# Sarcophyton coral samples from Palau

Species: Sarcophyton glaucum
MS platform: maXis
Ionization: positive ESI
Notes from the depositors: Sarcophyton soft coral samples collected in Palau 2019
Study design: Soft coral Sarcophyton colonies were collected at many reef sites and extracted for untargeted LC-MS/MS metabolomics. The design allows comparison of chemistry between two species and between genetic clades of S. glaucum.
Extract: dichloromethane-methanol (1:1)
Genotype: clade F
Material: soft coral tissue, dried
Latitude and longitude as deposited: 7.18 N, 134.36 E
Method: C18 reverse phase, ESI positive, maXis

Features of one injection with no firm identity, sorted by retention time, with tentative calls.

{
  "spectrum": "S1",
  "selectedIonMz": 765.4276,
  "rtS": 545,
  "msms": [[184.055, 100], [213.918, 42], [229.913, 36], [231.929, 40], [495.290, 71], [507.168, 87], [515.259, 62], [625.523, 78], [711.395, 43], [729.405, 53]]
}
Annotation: Precursor loses 2 H2O to 729.405, 3 H2O to 711.395. No formula scored well. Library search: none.

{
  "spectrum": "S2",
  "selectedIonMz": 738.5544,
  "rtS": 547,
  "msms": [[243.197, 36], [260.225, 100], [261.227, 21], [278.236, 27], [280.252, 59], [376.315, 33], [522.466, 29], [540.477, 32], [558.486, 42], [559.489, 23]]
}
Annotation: No formula scored well. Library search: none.

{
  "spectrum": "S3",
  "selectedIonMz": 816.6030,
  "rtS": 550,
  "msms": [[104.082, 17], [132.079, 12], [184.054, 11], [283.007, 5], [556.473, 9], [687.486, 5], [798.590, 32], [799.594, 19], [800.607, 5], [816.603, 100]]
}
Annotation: Precursor loses H2O to 798.590. Fragments with one fitting formula: 104.082 C3H10N3O+. No formula scored well. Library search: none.

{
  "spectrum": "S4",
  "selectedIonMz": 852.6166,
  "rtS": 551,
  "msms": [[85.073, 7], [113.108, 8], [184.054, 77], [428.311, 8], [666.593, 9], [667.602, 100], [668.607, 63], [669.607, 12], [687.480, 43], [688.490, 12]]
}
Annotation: Peaks explained: 688.490 C37H71NO8P+, 667.602 C45H79O3+, 666.593 C41H81NO3P+. Tentative composition C48H87NO9P+.

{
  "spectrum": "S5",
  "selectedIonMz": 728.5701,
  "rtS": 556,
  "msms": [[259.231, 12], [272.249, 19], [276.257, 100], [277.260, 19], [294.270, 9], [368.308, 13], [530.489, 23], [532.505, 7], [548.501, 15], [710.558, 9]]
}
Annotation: Tentative composition C41H78NO9+. A better scan would help confirm this. Some main peaks are unassigned, so the spectrum may be mixed.

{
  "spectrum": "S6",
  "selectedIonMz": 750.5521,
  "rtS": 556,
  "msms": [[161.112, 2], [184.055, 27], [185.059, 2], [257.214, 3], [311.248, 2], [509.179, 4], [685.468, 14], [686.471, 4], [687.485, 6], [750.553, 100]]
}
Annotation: Tentative composition C41H77NNaO9+. This ion alone may not settle the call.

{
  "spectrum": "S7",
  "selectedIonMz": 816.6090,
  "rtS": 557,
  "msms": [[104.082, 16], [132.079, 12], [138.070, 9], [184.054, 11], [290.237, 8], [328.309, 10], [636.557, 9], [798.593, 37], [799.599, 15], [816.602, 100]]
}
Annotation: Fragments with one fitting formula: 104.082 C3H10N3O+. No formula scored well. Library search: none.

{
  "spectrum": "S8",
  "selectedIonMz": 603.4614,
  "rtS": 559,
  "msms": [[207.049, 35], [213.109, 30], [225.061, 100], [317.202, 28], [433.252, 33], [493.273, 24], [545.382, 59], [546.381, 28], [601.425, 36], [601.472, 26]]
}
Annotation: No formula scored well. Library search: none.

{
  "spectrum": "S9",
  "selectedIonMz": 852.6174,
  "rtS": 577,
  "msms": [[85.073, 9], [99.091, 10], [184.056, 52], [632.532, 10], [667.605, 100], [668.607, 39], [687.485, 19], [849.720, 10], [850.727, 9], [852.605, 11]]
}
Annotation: Fragments with one fitting formula: 99.091 C5H11N2+. No formula scored well. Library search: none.

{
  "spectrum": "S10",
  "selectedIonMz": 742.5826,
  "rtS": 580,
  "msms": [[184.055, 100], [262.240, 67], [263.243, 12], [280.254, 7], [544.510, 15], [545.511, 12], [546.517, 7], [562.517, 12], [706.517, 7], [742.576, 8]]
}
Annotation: Precursor loses C6H12O6 to 562.517. Tentative composition C42H80NO9+. A better scan would help confirm this. Some main peaks are unassigned, so the spectrum may be mixed.

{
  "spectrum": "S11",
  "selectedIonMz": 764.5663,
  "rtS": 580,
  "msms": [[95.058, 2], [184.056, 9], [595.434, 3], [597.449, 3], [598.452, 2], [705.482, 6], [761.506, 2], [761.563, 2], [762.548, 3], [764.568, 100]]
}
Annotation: Composition C42H79NNaO9+; not identified further. This ion alone may not settle the call.

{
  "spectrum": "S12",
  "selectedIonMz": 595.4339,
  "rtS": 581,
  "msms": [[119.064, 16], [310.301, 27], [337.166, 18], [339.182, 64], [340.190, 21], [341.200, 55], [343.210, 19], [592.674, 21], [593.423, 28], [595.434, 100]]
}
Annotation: No formula scored well. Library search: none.

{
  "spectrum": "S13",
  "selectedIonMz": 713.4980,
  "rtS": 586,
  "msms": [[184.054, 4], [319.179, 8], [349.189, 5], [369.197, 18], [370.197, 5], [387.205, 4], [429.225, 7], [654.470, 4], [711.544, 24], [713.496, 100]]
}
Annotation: No formula scored well. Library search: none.

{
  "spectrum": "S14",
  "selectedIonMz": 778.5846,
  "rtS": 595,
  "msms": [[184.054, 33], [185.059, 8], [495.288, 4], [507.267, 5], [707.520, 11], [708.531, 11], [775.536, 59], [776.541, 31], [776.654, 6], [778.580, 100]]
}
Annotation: Tentative composition C43H81NNaO9+. This ion alone may not settle the call.

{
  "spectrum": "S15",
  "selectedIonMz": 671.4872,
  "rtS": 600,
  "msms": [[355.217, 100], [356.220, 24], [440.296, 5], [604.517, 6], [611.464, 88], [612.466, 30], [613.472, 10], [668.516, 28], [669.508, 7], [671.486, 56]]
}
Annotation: Precursor loses C2H4O2 to 611.464. Tentative composition C39H68NaO7+.

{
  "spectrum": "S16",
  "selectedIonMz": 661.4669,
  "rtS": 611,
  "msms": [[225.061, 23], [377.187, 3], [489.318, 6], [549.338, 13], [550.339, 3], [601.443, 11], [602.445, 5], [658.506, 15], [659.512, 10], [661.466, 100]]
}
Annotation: Precursor loses C2H4O2 to 601.443. Tentative composition C37H66NaO8+.

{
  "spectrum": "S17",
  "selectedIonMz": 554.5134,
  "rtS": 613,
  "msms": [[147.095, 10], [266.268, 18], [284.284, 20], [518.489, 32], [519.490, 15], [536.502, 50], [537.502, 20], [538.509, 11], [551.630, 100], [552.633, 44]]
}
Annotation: Precursor loses H2O to 536.502. No formula scored well. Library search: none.

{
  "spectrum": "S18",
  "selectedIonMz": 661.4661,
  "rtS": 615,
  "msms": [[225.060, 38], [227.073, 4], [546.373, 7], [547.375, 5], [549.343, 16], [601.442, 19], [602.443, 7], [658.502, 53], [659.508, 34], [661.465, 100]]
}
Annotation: Precursor loses C2H4O2 to 601.442. Tentative composition C37H66NaO8+.

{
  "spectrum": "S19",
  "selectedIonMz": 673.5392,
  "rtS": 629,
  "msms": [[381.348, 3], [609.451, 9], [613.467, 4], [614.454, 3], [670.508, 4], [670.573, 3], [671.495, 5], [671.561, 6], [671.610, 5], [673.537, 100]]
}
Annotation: Tentative composition C42H73O6+. A better scan would help confirm this.

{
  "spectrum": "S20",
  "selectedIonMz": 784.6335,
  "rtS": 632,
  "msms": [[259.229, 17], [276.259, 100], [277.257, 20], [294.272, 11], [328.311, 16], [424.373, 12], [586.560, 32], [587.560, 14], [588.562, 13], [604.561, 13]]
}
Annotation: No formula scored well. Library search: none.

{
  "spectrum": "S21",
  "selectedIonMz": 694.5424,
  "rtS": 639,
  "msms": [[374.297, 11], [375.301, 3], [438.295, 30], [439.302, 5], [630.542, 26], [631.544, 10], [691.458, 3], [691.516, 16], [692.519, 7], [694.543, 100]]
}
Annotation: Likely inorganic or metal-containing ion. A better scan would help confirm this.

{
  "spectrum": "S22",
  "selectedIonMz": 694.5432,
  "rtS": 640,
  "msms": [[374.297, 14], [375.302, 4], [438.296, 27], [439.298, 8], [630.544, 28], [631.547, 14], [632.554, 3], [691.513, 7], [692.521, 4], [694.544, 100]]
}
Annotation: Likely inorganic or metal-containing ion. A better scan would help confirm this.

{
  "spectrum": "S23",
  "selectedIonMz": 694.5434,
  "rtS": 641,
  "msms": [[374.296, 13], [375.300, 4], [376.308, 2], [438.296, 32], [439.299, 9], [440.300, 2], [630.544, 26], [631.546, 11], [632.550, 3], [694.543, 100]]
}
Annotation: Likely inorganic or metal-containing ion. A better scan would help confirm this.

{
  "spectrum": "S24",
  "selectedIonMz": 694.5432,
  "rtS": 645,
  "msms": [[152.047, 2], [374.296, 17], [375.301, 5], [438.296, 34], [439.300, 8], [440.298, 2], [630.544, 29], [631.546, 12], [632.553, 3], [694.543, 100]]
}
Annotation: Likely inorganic or metal-containing ion. A better scan would help confirm this.

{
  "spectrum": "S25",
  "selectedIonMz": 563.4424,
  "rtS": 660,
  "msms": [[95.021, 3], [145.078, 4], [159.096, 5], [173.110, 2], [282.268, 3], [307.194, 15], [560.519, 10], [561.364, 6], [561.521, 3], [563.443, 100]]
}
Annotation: No formula scored well. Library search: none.

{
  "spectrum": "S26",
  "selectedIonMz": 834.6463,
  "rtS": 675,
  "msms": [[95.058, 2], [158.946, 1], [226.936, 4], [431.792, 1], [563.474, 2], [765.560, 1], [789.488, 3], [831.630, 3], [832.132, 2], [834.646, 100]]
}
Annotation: Tentative composition C47H89NNaO9+. This ion alone may not settle the call.

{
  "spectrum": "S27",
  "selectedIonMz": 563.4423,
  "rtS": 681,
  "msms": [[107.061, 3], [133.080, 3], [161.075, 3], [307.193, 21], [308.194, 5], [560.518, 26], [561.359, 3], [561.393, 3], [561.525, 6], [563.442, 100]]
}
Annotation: Fragments with one fitting formula: 107.061 C6H7N2+. No formula scored well. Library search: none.

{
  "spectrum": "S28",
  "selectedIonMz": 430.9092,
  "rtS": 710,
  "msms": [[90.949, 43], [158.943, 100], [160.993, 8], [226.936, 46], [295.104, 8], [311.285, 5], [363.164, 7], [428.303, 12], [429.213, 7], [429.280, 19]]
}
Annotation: Likely inorganic or metal-containing ion.

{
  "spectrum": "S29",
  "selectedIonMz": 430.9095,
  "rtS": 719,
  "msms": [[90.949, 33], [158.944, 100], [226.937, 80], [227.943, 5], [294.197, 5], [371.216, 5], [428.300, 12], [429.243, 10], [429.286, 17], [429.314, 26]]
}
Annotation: Likely inorganic or metal-containing ion.

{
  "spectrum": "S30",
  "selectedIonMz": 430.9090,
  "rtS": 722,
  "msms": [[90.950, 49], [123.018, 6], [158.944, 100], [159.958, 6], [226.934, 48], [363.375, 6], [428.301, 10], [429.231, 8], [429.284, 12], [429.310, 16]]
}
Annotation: Likely inorganic or metal-containing ion.

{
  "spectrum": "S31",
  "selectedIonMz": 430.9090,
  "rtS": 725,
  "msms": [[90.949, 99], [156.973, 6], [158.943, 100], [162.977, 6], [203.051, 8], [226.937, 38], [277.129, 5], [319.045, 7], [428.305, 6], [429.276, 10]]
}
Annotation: Likely inorganic or metal-containing ion.

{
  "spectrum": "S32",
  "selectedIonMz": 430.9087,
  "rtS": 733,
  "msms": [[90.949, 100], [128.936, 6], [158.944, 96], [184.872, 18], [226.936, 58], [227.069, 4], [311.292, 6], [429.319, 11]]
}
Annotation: Likely inorganic or metal-containing ion.

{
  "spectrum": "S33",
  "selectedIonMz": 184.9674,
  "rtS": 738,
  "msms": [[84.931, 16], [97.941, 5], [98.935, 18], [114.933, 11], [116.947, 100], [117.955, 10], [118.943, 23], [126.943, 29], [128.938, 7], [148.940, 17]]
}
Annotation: Likely inorganic or metal-containing ion.

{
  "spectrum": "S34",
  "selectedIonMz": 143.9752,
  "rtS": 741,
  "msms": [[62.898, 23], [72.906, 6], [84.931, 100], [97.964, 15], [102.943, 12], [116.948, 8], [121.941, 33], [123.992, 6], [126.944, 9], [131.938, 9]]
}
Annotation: Likely inorganic or metal-containing ion.
